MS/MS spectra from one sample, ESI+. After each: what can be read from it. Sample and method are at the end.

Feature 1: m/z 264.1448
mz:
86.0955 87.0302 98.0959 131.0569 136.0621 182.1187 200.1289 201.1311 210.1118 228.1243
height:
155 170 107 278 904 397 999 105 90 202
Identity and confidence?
The ion is C11H22NO6+. A better scan would help confirm this. Retention 1.0 min.

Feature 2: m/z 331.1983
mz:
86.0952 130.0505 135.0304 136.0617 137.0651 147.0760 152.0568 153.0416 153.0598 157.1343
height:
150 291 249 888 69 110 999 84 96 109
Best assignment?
Fragments with one fitting formula: 147.0760 C5H11N2O3+. Retention 1.1 min.

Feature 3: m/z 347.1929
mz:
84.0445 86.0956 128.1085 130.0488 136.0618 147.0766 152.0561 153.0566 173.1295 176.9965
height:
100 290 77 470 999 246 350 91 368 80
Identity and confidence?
Fragments with one fitting formula: 130.0488 C5H8NO3+, 86.0956 C5H12N+, 84.0445 C4H6NO+. Retention 1.2 min.

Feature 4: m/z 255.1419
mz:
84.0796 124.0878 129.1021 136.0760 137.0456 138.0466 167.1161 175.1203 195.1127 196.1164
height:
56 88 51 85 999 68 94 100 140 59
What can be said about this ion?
Fragments with one fitting formula: 129.1021 C6H13N2O+. Retention 1.3 min.

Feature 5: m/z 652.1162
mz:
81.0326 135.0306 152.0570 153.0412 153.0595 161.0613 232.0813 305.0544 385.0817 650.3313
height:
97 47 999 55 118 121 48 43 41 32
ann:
[C5H5O+] - - - - - - - - -
What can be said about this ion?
Tentatively Cc1cn(C2CC(O)C(COP(=O)(O)OC3CC(n4cnc5c(=O)[nH]c(N)nc54)OC3COP(=O)(O)O)O2)c(=O)[nH]c1=O or a related isomer (C20H27N7O14P2, [M+H]+). Likely class: Pyrimidine nucleotides. Retention 1.5 min.
Chance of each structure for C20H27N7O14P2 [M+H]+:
- 0.33 Cc1cn(C2CC(O)C(COP(=O)(O)OC3CC(n4cnc5c(=O)[nH]c(N)nc54)OC3COP(=O)(O)O)O2)c(=O)[nH]c1=O
- 0.18 Cc1cn(C2CC(OP(=O)(O)OCC3OC(n4cnc5c(=O)[nH]c(N)nc54)CC3O)C(COP(=O)(O)O)O2)c(=O)[nH]c1=O
- 0.03 Cc1cn(C2CC(OP(=O)(O)O)C(COP(=O)(O)O)(CC3OC(n4cnc5c(=O)[nH]c(N)nc54)CC3O)O2)c(=O)[nH]c1=O
- 0.46 none of these

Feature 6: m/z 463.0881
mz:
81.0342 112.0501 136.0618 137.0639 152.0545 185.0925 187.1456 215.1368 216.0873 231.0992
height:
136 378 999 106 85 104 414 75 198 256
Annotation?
Fragments with one fitting formula: 112.0501 C4H6N3O+. Retention 2.7 min.

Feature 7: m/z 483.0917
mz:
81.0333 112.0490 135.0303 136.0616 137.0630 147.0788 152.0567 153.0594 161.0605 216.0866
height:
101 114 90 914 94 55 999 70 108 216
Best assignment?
Fragments with one fitting formula: 136.0616 C5H6N5+, 81.0333 C5H5O+. Retention 2.8 min.

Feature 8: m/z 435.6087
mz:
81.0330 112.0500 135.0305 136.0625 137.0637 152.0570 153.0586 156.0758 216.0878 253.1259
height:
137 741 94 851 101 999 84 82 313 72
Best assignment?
Fragments with one fitting formula: 156.0758 C6H10N3O2+, 112.0500 C4H6N3O+. Retention 2.9 min.

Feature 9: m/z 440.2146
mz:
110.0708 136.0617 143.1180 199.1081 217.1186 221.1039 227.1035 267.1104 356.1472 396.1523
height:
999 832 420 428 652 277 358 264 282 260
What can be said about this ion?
Fragments with one fitting formula: 143.1180 C7H15N2O+, 110.0708 C5H8N3+. Retention 3.0 min.

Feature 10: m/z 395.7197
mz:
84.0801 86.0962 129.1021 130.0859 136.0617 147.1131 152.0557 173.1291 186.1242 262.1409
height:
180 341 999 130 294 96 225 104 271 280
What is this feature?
Fragments with one fitting formula: 130.0859 C6H12NO2+, 129.1021 C6H13N2O+, 86.0962 C5H12N+, 84.0801 C5H10N+. Retention 3.0 min.

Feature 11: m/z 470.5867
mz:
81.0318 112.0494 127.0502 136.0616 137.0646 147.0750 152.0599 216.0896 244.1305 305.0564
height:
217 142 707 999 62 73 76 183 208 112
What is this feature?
Fragments with one fitting formula: 127.0502 C5H7N2O2+. Retention 3.0 min.

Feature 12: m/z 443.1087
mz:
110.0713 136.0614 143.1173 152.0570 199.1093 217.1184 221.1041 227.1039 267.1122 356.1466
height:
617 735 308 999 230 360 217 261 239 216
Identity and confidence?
Fragments with one fitting formula: 136.0614 C5H6N5+. Formula candidates: C15H20N6O8P+, score 0.14. Retention 3.1 min.

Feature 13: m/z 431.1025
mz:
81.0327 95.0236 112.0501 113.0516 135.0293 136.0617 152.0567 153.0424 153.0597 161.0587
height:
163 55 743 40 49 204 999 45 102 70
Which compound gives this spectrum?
Fragments with one fitting formula: 112.0501 C4H6N3O+, 95.0236 C4H3N2O+. Retention 3.1 min.

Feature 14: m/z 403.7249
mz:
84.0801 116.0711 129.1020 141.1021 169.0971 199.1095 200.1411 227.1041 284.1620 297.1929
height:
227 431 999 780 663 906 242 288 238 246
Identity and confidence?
Fragments with one fitting formula: 169.0971 C8H13N2O2+, 141.1021 C7H13N2O+, 129.1020 C6H13N2O+, 116.0711 C5H10NO2+, 84.0801 C5H10N+. Retention 3.1 min.

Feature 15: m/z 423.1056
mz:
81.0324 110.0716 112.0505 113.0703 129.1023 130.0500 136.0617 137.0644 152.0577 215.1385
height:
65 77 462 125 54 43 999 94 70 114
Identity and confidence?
Fragments with one fitting formula: 129.1023 C6H13N2O+, 113.0703 C5H9N2O+. Retention 3.1 min.

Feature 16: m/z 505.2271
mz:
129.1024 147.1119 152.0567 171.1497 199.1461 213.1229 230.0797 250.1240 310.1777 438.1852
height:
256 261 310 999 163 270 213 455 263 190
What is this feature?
Fragments with one fitting formula: 147.1119 C6H15N2O2+, 129.1024 C6H13N2O+. Retention 3.2 min.

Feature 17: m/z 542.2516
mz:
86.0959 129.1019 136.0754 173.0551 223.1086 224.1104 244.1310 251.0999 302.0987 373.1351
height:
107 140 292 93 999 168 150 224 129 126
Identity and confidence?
Fragments with one fitting formula: 173.0551 C6H9N2O4+, 136.0754 C8H10NO+, 129.1019 C6H13N2O+, 86.0959 C5H12N+. Retention 3.2 min.

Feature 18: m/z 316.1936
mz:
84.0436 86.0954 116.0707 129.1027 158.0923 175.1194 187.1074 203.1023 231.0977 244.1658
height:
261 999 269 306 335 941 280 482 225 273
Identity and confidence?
Fragments with one fitting formula: 116.0707 C5H10NO2+, 84.0436 C4H6NO+. Retention 3.2 min.

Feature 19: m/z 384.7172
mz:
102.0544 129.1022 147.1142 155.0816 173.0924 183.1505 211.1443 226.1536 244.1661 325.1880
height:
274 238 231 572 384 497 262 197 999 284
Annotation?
Fragments with one fitting formula: 129.1022 C6H13N2O+, 102.0544 C4H8NO2+. Retention 3.2 min.

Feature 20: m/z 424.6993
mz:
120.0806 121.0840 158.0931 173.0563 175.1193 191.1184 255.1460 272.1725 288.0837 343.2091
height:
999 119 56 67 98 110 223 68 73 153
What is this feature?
Fragments with one fitting formula: 120.0806 C8H10N+. Retention 3.2 min.

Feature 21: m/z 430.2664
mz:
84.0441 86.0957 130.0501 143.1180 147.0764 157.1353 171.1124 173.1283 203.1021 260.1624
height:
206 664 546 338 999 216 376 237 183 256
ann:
[C4H6NO+] [C5H12N+] [C5H8NO3+] [C7H15N2O+] [C5H11N2O3+] - [C8H15N2O2+] [C8H17N2O2+] [C8H15N2O4+] -
What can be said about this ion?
C19H36N5O6+; most likely C19H35N5O6 as [M+H]+. No structure assigned. Retention 3.3 min.

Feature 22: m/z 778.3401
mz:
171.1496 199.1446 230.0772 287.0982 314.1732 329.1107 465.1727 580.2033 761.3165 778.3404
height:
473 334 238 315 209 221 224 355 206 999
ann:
[C9H19N2O+] - - - - - - - - [C30H52N9O13S+ (precursor)]
What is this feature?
C30H52N9O13S+; most likely C30H51N9O13S as [M+H]+. No structure assigned. Retention 3.3 min.
Chance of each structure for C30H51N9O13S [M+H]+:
- 0.18 CSCCC(NC(=O)CNC(=O)C(CO)NC(=O)CNC(=O)C(CC(N)=O)NC(=O)C(CC(=O)O)NC(=O)C(NC(=O)C(N)C(C)C)C(C)C)C(=O)O (in silico)
- 0.82 none of these

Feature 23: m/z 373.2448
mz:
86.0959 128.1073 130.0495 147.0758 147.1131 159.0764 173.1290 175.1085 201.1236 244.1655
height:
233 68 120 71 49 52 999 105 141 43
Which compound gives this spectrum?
C17H33N4O5+; most likely C17H32N4O5 as [M+H]+. No structure assigned. Retention 3.3 min.

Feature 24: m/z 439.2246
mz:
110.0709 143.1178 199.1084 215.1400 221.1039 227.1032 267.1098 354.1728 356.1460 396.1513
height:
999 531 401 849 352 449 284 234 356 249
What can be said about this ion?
Fragments with one fitting formula: 143.1178 C7H15N2O+, 110.0709 C5H8N3+. Retention 3.3 min.

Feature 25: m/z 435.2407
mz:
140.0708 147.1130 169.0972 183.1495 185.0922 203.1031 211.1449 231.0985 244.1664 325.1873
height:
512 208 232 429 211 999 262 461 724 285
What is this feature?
Likely magnesium adduct ion: MgC15H38N3O8Na+. Retention 3.3 min.

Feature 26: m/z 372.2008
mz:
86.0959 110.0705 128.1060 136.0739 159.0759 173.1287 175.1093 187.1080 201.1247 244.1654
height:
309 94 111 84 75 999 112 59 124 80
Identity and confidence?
Fragments with one fitting formula: 159.0759 C6H11N2O3+, 110.0705 C5H8N3+, 86.0959 C5H12N+. Retention 3.3 min.

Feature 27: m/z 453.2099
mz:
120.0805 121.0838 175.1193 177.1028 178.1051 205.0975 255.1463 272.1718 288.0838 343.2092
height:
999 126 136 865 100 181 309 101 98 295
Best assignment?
Fragments with one fitting formula: 120.0805 C8H10N+. Retention 3.3 min.

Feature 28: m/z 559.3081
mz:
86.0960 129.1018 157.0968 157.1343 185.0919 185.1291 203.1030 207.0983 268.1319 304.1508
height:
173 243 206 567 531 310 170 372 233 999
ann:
[C5H12N+] [C6H13N2O+] [C7H13N2O2+] - [C8H13N2O3+] - - [C8H11N6O+] [C17H18NO2+] -
What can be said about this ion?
C24H43N6O9+; most likely C24H42N6O9 as [M+H]+. No structure assigned. Retention 3.4 min.

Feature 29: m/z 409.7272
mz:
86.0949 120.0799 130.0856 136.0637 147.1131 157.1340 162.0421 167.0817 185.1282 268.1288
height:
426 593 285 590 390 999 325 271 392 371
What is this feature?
Fragments with one fitting formula: 120.0799 C8H10N+. Retention 3.4 min.

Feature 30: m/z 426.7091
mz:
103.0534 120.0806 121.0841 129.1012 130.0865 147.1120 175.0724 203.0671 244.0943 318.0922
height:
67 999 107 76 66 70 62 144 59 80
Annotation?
Fragments with one fitting formula: 147.1120 C6H15N2O2+, 130.0865 C6H12NO2+, 120.0806 C8H10N+, 103.0534 C8H7+. Retention 3.5 min.

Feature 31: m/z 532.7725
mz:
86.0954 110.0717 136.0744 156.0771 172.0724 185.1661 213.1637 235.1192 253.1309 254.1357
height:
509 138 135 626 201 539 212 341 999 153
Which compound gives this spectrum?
Fragments with one fitting formula: 86.0954 C5H12N+. Retention 3.5 min.

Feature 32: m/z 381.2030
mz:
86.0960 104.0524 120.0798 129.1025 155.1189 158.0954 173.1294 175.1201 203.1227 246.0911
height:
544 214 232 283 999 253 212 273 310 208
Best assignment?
Fragments with one fitting formula: 158.0954 C11H12N+, 129.1025 C6H13N2O+, 120.0798 C8H10N+, 86.0960 C5H12N+. Retention 3.5 min.

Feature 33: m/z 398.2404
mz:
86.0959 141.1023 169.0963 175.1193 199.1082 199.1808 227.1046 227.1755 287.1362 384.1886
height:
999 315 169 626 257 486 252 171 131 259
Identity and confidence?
Fragments with one fitting formula: 141.1023 C7H13N2O+, 86.0959 C5H12N+. Formula candidates: C18H32N5O5+, score 0.09. Retention 3.5 min.

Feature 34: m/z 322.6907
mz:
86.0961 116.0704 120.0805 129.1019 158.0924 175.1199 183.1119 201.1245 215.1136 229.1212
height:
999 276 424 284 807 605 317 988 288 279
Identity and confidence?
Fragments with one fitting formula: 120.0805 C8H10N+, 116.0704 C5H10NO2+, 86.0961 C5H12N+. Retention 3.5 min.

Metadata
Organism or sample type: Kyphosus vaigiensis
MS platform: maXis
Preparation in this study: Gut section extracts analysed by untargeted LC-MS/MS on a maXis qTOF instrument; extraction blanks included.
Setting: farmed
Treatment: mixed Sargassum and Gracilaria diet
Material: pyloric caeca
Dataset: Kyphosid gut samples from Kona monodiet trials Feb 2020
